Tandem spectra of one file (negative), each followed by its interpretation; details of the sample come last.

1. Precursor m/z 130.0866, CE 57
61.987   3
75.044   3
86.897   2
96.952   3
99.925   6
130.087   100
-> Best ion formula, uncertain: C6H12NO2-. It comes off at 0.3 min.

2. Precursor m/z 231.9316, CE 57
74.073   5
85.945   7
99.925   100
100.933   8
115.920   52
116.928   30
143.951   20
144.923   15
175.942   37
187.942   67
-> Reads as inorganic or metal-containing ion. (p = 0.80). It comes off at 0.3 min.

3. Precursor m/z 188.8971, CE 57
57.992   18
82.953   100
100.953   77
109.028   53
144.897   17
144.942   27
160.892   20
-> Reads as inorganic or metal-containing ion. (p = 0.80) The spectrum may be mixed. It comes off at 0.3 min.

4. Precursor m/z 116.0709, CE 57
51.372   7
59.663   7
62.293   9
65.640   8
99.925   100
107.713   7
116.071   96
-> Ion formula C5H10NO2-; adduct and structure open. A better scan would help confirm this. It comes off at 0.4 min.

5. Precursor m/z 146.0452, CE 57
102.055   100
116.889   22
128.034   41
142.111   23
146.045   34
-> [M-H]- of C5H9NO4; a weak lead is glutamic acid, NC(CCC(=O)O)C(=O)O or something close to it. (p = 0.64). It comes off at 0.4 min.
Chance of each structure for C5H9NO4 [M-H]-: glutamic acid, NC(CCC(=O)O)C(=O)O (0.48); 3-Aminopentanedioic acid, NC(CC(=O)O)CC(=O)O (0.04); other (0.48)
Assigned peaks: m/z 102.055 C4H8NO2- loss of CO2; m/z 128.034 C5H6NO3- loss of H2O; m/z 146.045 C5H8NO4- (precursor)

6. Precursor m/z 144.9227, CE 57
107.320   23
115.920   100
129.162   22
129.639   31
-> Reads as inorganic or metal-containing ion. A better scan would help confirm this. (p = 0.78) The spectrum may be mixed. It comes off at 0.4 min.

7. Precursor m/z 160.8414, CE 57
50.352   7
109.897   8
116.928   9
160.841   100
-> Reads as inorganic or metal-containing ion. A better scan would help confirm this. (p = 0.78). It comes off at 0.4 min.

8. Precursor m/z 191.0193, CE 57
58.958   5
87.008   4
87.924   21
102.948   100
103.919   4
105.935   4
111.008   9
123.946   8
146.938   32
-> Ion formula C6H7O7-; adduct and structure open. Some main peaks are unassigned, so the spectrum may be mixed. The spectrum may be mixed. It comes off at 0.4 min.

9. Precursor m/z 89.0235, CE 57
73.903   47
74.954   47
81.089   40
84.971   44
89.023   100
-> Ion formula C3H5O3-; adduct and structure open. A better scan would help confirm this. Some main peaks are unassigned, so the spectrum may be mixed. It comes off at 0.4 min.

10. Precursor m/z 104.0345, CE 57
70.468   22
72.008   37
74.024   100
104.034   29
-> [M-H]- of C3H7NO3; best candidate, uncertain: SERINE, NC(CO)C(=O)O. A better scan would help confirm this. (p = 0.64). It comes off at 0.4 min.
Chance of each structure for C3H7NO3 [M-H]-: SERINE, NC(CO)C(=O)O (0.64); 2,3-dihydroxypropanamide, NC(=O)C(O)CO (0.07); 2-amino-2,3-dihydroxypropanal, NC(O)(C=O)CO (0.04); other (0.25)
Assigned peaks: m/z 72.008 C2H2NO2- loss of CH4O; m/z 74.024 C2H4NO2- loss of CH2O; m/z 104.034 C3H6NO3- (precursor)

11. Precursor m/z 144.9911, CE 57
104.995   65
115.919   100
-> Best ion formula, uncertain: C3HF4O2-. A better scan would help confirm this. The spectrum may be mixed. It comes off at 0.4 min.

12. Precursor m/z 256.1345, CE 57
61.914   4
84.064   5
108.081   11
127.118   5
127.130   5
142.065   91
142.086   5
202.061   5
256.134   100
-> Best ion formula, uncertain: C16H18NO2-. (p = 0.74). It comes off at 0.4 min.
Assigned peaks: m/z 108.081 C7H10N-; m/z 142.065 C10H8N-; m/z 142.086 C7H12NO2-; m/z 256.134 C16H18NO2- (precursor)

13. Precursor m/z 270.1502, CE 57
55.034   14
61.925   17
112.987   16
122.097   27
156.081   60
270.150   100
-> Best ion formula, uncertain: C17H20NO2-. (p = 0.71). It comes off at 0.4 min.
Assigned peaks: m/z 122.097 C8H12N-; m/z 156.081 C11H10N-; m/z 270.150 C17H20NO2- (precursor)

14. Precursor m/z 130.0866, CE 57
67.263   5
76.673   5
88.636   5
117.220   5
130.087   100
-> Best ion formula, uncertain: C6H12NO2-. A better scan would help confirm this. It comes off at 0.4 min.

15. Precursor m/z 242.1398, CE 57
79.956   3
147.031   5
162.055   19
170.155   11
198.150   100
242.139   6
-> Best ion formula, uncertain: C12H20NO4-. (p = 0.56). It comes off at 0.4 min.
Assigned peaks: m/z 162.055 C9H8NO2- loss of C3H12O2; m/z 170.155 C10H20NO- loss of C2O3; m/z 198.150 C11H20NO2- loss of CO2; m/z 242.139 C12H20NO4- (precursor)

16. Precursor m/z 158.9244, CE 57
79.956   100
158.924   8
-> [M-H]- of CH4O3S3, probably (sulfodisulfanyl)methane, CSSS(=O)(=O)O. (p = 0.74). It comes off at 0.4 min.
Chance of each structure for CH4O3S3 [M-H]-: (sulfodisulfanyl)methane, CSSS(=O)(=O)O (0.74); other (0.26)

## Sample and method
MS platform: Thermo Q Exactive HF hybrid Orbitrap
Sample: treatment: Betaxololhydrochloride; run type: medium control; dose: 20 µM; material: bacterial growth medium; medium: Brain Heart Infusion; sample source: bacterial growth media
Study: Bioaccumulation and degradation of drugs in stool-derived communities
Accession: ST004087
